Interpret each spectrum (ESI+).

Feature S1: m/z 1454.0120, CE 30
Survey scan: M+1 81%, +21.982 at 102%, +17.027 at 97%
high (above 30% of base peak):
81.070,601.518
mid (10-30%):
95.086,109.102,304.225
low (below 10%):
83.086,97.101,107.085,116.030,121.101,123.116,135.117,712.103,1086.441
Ion formula C81H147O17P2+; adduct and structure open. Much of the strong signal is not assigned to this ion. Retention time: 9.5 min.

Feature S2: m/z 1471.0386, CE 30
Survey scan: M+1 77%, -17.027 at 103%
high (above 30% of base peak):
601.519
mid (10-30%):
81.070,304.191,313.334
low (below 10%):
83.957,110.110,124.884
Tentative composition C81H150NO17P2+. Much of the strong signal is not assigned to this ion. Retention time: 9.5 min.

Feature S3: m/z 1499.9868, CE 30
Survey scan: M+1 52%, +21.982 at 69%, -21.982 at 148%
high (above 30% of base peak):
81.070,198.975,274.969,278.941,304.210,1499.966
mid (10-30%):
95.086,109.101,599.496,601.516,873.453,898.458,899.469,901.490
Tentative composition C83H146NaO17P2+. Another ion of the same compound would help confirm this. Retention time: 9.5 min.

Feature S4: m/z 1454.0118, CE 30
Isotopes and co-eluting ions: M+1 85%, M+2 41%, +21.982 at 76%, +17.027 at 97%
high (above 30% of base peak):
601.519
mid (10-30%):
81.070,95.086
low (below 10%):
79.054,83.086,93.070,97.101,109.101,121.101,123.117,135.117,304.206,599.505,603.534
Ion formula C81H147O17P2+; adduct and structure open. Much of the strong signal is not assigned to this ion. Retention time: 9.5 min.

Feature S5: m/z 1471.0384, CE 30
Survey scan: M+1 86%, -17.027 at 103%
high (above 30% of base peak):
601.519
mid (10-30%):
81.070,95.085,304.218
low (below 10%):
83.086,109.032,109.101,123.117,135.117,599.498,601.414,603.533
Ion formula C81H150NO17P2+; adduct and structure open. This scan alone may not settle the call. Much of the strong signal is not assigned to this ion. Retention time: 9.5 min.

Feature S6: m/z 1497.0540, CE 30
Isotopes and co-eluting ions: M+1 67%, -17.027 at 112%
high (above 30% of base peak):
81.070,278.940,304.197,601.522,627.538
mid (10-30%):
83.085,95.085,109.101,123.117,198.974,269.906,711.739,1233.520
Tentative composition C83H152NO17P2+. Much of the strong signal is not assigned to this ion. Retention time: 9.5 min.

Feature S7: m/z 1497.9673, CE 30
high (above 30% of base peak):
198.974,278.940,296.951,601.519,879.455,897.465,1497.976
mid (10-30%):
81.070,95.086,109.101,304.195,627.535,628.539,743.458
Small ions: 109.101 C8H13+, 95.086 C7H11+, 81.070 C6H9+. The spectrum may be mixed. Retention time: 9.6 min.

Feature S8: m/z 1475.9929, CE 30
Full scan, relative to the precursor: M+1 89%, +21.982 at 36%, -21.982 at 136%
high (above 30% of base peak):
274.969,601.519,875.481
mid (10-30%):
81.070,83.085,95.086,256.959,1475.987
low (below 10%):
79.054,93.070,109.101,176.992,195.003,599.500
Tentative composition C81H146NaO17P2+. Class: Glycerophospholipids. Estimated probability 0.71. Retention time: 9.6 min.
Annotated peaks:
  79.054 = C6H7+
  81.070 = C6H9+
  83.085 = C6H11+
  93.070 = C7H9+
  95.086 = C7H11+
  109.101 = C8H13+
  176.992 = C3H7NaO5P+
  195.003 = C3H9NaO6P+
  256.959 = C3H8NaO8P2+
  274.969 = C3H10NaO9P2+
  1475.987 = C81H146NaO17P2+ precursor

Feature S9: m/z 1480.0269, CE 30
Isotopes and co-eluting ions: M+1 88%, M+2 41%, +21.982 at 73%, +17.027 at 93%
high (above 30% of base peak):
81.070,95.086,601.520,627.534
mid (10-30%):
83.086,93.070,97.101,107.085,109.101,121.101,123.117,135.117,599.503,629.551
Tentative composition C83H149O17P2+. Estimated probability 0.67. Retention time: 9.6 min.
Annotated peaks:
  81.070 = C6H9+
  83.086 = C6H11+
  93.070 = C7H9+
  95.086 = C7H11+
  97.101 = C7H13+
  107.085 = C8H11+
  109.101 = C8H13+
  121.101 = C9H13+
  123.117 = C9H15+
  135.117 = C10H15+

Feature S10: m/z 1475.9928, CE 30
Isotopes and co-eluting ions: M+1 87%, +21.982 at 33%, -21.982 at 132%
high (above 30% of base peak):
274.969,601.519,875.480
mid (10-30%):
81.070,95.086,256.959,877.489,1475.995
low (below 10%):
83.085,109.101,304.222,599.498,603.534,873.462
Tentative composition C81H146NaO17P2+. Estimated probability 0.71. Retention time: 9.6 min.
Annotated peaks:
  81.070 = C6H9+
  83.085 = C6H11+
  95.086 = C7H11+
  109.101 = C8H13+
  256.959 = C3H8NaO8P2+
  274.969 = C3H10NaO9P2+
  1475.995 = C81H146NaO17P2+ precursor

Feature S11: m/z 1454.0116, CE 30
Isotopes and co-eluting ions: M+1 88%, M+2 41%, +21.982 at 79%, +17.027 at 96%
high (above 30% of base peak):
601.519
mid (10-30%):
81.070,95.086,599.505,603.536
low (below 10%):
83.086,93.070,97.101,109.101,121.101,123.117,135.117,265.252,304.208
Ion formula C81H147O17P2+; adduct and structure open. Much of the strong signal is not assigned to this ion. Retention time: 9.6 min.

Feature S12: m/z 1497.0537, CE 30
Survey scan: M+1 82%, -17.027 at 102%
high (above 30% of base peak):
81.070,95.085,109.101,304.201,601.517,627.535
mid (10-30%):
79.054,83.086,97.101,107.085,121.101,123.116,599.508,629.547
Tentative composition C83H152NO17P2+. Retention time: 9.6 min.

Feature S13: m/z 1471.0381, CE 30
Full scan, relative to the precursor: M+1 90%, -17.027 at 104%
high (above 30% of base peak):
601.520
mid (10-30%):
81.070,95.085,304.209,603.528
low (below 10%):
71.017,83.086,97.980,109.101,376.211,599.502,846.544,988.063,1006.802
Ion formula C81H150NO17P2+; adduct and structure open. This scan alone may not settle the call. Much of the strong signal is not assigned to this ion. Retention time: 9.6 min.

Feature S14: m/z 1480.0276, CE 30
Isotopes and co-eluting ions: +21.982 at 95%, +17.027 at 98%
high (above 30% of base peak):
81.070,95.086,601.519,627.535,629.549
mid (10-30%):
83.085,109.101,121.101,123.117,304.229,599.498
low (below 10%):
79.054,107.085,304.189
Tentative composition C83H149O17P2+. Much of the strong signal is not assigned to this ion. Retention time: 9.6 min.

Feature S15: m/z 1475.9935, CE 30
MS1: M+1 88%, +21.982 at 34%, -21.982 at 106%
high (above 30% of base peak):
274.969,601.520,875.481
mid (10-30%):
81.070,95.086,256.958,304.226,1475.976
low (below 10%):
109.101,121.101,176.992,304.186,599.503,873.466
A weak lead: CL 72:6, C81H146O17P2, [M+Na]+. Estimated probability 0.57. Retention time: 9.6 min.
Annotated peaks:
  81.070 = C6H9+
  95.086 = C7H11+
  109.101 = C8H13+
  121.101 = C9H13+
  176.992 = C3H7NaO5P+
  256.958 = C3H8NaO8P2+
  274.969 = C3H10NaO9P2+
  1475.976 = C81H146NaO17P2+ precursor

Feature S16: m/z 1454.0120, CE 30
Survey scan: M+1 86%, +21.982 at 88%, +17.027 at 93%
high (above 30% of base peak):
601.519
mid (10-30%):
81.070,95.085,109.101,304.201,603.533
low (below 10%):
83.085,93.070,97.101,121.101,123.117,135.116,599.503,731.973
Ion formula C81H147O17P2+; adduct and structure open. Much of the strong signal is not assigned to this ion. Retention time: 9.6 min.

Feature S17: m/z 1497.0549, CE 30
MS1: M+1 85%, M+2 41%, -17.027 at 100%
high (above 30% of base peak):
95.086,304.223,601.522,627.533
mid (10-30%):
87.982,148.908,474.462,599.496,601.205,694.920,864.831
Tentative composition C83H152NO17P2+. This scan alone may not settle the call. Much of the strong signal is not assigned to this ion. Retention time: 9.7 min.

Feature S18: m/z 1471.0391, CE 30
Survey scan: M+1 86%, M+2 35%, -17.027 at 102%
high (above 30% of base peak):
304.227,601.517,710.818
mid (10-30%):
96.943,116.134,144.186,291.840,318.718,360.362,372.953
Tentative composition C81H150NO17P2+. Much of the strong signal is not assigned to this ion. Retention time: 9.7 min.

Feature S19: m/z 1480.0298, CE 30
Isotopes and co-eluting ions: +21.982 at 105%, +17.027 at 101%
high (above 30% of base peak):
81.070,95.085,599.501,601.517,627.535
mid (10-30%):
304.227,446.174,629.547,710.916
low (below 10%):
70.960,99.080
Tentative composition C83H149O17P2+. Another ion of the same compound would help confirm this. Much of the strong signal is not assigned to this ion. Retention time: 9.7 min.

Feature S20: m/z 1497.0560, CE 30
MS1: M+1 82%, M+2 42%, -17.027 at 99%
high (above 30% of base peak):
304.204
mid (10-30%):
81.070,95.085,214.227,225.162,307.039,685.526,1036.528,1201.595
Tentative composition C83H152NO17P2+. This scan alone may not settle the call. Estimated probability 0.73. Retention time: 9.7 min.
Annotated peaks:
  81.070 = C6H9+
  95.085 = C7H11+
  225.162 = C10H26O3P+
  304.204 = C15H31NO3P+

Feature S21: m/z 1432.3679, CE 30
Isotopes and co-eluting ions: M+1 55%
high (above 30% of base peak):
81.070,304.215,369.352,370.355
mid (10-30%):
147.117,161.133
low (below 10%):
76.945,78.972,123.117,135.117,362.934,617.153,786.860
Small ions: 161.133 C12H17+, 147.117 C11H15+, 135.117 C10H15+, 123.117 C9H15+, 81.070 C6H9+. Retention time: 11.5 min.

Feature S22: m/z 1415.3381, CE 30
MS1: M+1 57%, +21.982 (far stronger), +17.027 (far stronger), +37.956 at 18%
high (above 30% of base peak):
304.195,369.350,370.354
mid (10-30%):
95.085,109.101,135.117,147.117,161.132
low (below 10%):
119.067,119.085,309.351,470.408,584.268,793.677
Small ions: 161.132 C12H17+, 147.117 C11H15+, 135.117 C10H15+, 109.101 C8H13+, 95.085 C7H11+. Retention time: 11.5 min.

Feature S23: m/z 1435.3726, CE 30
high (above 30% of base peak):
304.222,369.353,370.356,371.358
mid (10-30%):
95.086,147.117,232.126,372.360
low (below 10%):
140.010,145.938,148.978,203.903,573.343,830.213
Small ions: 147.117 C11H15+, 95.086 C7H11+. Retention time: 11.6 min.

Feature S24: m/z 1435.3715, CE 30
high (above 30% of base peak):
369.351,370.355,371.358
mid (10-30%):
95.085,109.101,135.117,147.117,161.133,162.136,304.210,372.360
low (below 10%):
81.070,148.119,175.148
Small ions: 161.133 C12H17+, 147.117 C11H15+, 135.117 C10H15+, 109.101 C8H13+, 95.085 C7H11+, 81.070 C6H9+. Retention time: 11.6 min.

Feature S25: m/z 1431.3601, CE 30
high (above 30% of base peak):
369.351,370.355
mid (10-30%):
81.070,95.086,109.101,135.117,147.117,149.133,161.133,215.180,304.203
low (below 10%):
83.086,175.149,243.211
Small ions: 161.133 C12H17+, 149.133 C11H17+, 147.117 C11H15+, 135.117 C10H15+, 109.101 C8H13+, 95.086 C7H11+, 83.086 C6H11+, 81.070 C6H9+. Retention time: 11.6 min.

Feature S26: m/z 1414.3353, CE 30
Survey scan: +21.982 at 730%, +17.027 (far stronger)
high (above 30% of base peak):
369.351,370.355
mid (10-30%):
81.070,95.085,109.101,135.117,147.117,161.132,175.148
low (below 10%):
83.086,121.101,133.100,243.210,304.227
Small ions: 161.132 C12H17+, 147.117 C11H15+, 135.117 C10H15+, 121.101 C9H13+, 109.101 C8H13+, 95.085 C7H11+, 83.086 C6H11+, 81.070 C6H9+. Retention time: 11.7 min.

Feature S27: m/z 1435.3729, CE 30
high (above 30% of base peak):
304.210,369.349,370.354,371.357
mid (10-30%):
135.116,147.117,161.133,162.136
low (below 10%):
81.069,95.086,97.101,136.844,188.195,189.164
Small ions: 161.133 C12H17+, 147.117 C11H15+, 135.116 C10H15+, 97.101 C7H13+, 95.086 C7H11+, 81.069 C6H9+. Retention time: 11.7 min.

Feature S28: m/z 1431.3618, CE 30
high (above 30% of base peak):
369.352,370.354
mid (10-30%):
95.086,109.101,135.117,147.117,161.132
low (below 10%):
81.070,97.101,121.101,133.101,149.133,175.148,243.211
Small ions: 161.132 C12H17+, 149.133 C11H17+, 147.117 C11H15+, 135.117 C10H15+, 121.101 C9H13+, 109.101 C8H13+, 95.086 C7H11+, 81.070 C6H9+. Retention time: 11.7 min.

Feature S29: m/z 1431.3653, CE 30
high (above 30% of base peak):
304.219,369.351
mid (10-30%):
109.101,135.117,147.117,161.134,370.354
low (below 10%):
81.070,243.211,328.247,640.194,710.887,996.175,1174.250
Small ions: 147.117 C11H15+, 135.117 C10H15+, 109.101 C8H13+, 81.070 C6H9+. Retention time: 11.7 min.

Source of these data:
Source: Homo sapiens
Mass spectrometer: Thermo Q Exactive HF hybrid Orbitrap
Run details: mass range: highmz; genotype: wild type; method: reversed phase C18, positive mode; time: 12 days; material: iPSC-derived cardiomyocytes; treatment: fatty acid supplementation
Data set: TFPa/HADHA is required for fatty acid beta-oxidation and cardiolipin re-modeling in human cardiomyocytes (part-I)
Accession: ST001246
